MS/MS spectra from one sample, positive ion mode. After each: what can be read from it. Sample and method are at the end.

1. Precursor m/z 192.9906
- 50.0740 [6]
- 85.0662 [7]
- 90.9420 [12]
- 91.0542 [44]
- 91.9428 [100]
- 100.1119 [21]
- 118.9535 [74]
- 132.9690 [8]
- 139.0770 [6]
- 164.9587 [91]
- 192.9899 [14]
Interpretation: Likely inorganic or metal-containing ion. (p = 0.80). RT = 1.7 min

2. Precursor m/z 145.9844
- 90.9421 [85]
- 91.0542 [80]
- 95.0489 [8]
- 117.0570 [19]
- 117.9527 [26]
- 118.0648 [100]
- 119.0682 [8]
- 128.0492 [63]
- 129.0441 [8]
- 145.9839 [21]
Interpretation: Neutral losses: C2H4 to 117.9527. RT = 1.7 min

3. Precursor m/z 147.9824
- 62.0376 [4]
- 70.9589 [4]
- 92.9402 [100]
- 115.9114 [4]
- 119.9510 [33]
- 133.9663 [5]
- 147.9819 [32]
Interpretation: Reads as iron adduct ion (FeC4H7NNa+). A better scan would help confirm this. (p = 0.93). RT = 1.9 min

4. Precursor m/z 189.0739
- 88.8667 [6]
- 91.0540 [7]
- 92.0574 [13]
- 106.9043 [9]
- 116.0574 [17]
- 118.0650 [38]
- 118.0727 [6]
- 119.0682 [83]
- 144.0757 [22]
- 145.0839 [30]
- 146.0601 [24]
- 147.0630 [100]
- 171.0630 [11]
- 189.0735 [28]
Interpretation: Likely siloxane background ion. (p = 0.95). RT = 1.7 min

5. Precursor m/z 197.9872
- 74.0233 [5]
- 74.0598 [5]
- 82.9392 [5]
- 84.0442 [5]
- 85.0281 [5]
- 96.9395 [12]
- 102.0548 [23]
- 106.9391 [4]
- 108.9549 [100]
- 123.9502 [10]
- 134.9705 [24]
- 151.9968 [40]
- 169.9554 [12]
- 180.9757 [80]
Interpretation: Likely inorganic or metal-containing ion. (p = 0.80). RT = 1.8 min

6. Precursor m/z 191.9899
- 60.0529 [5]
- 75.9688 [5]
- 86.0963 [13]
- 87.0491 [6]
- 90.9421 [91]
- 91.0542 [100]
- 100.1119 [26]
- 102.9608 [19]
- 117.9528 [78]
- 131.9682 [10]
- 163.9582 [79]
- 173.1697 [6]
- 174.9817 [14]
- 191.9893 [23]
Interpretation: Likely inorganic or metal-containing ion. (p = 0.80). RT = 1.7 min

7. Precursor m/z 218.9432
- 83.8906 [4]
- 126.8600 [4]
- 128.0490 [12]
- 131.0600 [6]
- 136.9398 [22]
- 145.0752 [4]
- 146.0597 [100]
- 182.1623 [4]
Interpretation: No annotation. RT = 2.0 min

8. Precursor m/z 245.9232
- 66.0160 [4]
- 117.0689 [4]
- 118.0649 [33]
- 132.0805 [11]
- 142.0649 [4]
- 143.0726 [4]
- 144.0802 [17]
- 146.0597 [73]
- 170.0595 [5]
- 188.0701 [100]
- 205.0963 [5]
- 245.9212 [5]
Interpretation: No confident match or formula. RT = 1.9 min

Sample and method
Instrument: Thermo Fusion
Sample: method: positive ion mode; run type: standard; material: metabolite standards
Study: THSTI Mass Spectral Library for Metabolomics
